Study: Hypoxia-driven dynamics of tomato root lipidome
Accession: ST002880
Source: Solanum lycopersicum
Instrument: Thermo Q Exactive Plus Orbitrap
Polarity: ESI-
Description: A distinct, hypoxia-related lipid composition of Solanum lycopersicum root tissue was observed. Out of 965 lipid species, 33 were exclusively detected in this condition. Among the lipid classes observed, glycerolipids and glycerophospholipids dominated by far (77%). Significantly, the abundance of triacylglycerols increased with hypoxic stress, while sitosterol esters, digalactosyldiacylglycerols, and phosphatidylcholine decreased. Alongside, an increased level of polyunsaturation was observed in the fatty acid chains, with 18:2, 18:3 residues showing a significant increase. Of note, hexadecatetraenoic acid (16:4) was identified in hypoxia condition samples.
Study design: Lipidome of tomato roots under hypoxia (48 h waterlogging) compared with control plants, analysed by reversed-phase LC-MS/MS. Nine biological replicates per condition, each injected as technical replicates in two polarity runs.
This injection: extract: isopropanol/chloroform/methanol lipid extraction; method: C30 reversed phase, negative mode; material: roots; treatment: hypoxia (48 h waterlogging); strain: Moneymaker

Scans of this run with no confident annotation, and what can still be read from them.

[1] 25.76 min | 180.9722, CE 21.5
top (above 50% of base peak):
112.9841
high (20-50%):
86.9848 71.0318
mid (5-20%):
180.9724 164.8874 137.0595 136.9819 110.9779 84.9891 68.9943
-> Reads as inorganic or metal-containing ion. The spectrum may be mixed.

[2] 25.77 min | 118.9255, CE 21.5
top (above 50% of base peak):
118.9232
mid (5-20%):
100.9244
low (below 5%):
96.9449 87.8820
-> Reads as inorganic or metal-containing ion. This scan alone may not settle the call. The spectrum may be mixed.

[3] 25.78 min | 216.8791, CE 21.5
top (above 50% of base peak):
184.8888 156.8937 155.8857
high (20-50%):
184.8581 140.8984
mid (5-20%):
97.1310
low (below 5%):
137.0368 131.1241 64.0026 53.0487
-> Reads as inorganic or metal-containing ion.

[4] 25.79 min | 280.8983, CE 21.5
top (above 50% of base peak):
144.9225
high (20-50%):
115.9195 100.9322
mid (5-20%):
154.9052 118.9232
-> Reads as inorganic or metal-containing ion.

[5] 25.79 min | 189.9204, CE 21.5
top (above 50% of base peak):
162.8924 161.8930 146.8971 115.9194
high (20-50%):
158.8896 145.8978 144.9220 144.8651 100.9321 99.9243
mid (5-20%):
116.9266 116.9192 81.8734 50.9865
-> Reads as inorganic or metal-containing ion.

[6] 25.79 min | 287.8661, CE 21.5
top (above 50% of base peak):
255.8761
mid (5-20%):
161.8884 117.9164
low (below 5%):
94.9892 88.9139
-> Reads as inorganic or metal-containing ion. This scan alone may not settle the call.

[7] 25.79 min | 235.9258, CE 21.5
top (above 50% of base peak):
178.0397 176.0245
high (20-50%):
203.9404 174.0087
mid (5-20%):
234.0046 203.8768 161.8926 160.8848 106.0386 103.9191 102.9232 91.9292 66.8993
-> Reads as inorganic or metal-containing ion. This scan alone may not settle the call.

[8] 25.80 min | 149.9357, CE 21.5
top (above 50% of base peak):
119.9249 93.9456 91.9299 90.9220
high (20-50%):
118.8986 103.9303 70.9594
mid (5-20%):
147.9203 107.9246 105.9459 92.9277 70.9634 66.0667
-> Reads as inorganic or metal-containing ion.

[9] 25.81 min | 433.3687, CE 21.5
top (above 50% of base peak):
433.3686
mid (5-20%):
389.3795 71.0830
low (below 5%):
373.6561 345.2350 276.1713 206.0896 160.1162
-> Best ion formula, uncertain: C28H49O3-.

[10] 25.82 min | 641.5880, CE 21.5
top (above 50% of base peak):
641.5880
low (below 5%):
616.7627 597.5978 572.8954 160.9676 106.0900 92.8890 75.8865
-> Reads as inorganic or metal-containing ion.

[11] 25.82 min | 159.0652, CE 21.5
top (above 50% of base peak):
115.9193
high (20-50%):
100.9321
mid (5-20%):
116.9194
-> Reads as inorganic or metal-containing ion. The spectrum may be mixed.

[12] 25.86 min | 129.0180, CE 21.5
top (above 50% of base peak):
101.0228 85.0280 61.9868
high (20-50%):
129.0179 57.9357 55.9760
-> Reads as inorganic or metal-containing ion. This scan alone may not settle the call. The spectrum may be mixed.

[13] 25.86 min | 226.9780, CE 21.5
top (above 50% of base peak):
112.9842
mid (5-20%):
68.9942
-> Reads as inorganic or metal-containing ion. This scan alone may not settle the call.

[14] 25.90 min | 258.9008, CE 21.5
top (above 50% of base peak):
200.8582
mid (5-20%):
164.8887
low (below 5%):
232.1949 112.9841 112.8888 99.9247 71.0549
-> Reads as inorganic or metal-containing ion. This scan alone may not settle the call.

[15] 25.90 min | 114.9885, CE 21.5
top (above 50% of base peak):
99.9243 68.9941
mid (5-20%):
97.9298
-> Reads as inorganic or metal-containing ion. This scan alone may not settle the call. The spectrum may be mixed.

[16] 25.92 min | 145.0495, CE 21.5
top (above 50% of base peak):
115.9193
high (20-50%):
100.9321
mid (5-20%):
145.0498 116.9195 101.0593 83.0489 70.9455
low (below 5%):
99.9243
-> Reads as inorganic or metal-containing ion. The spectrum may be mixed.

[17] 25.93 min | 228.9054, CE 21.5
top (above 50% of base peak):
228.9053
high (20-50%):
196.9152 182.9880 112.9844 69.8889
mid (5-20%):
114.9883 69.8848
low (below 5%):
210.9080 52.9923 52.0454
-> Reads as inorganic or metal-containing ion. The spectrum may be mixed.

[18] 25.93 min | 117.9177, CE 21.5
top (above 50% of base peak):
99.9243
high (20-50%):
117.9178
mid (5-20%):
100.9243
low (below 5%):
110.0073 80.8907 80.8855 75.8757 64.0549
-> Reads as inorganic or metal-containing ion. This scan alone may not settle the call. The spectrum may be mixed.

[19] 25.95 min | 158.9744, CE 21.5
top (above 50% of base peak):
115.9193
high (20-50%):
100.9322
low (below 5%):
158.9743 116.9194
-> Reads as inorganic or metal-containing ion.

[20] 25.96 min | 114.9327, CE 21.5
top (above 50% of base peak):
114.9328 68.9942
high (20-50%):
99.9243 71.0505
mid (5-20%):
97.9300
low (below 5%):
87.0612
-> Reads as inorganic or metal-containing ion. This scan alone may not settle the call. The spectrum may be mixed.

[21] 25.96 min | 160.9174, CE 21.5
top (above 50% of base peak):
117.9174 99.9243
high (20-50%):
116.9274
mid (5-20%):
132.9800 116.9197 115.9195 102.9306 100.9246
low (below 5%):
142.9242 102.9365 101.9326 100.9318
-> Reads as inorganic or metal-containing ion. The spectrum may be mixed.

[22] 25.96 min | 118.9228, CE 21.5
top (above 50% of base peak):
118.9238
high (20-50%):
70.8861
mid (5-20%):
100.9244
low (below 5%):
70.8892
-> Reads as inorganic or metal-containing ion. This scan alone may not settle the call. The spectrum may be mixed.

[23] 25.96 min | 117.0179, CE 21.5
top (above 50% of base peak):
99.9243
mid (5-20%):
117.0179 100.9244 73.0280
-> Reads as inorganic or metal-containing ion. The spectrum may be mixed.

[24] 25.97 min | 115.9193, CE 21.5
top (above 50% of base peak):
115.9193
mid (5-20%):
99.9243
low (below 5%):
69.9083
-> Reads as inorganic or metal-containing ion. This scan alone may not settle the call.

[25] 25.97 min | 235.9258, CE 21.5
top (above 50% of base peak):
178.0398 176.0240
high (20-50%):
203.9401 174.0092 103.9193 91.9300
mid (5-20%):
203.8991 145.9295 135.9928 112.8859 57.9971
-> Reads as inorganic or metal-containing ion.

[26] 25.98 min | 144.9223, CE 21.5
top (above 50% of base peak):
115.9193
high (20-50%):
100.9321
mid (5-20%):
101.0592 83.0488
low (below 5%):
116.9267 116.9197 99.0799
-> Reads as inorganic or metal-containing ion.

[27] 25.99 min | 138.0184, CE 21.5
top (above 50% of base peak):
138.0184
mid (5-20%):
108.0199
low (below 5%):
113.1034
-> Reads as inorganic or metal-containing ion. This scan alone may not settle the call.

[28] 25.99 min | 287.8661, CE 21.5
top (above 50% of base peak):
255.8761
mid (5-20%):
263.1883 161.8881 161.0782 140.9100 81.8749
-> Reads as inorganic or metal-containing ion.

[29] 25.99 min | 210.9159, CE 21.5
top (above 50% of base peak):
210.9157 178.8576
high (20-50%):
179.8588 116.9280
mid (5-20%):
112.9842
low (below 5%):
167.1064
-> Reads as inorganic or metal-containing ion. The spectrum may be mixed.
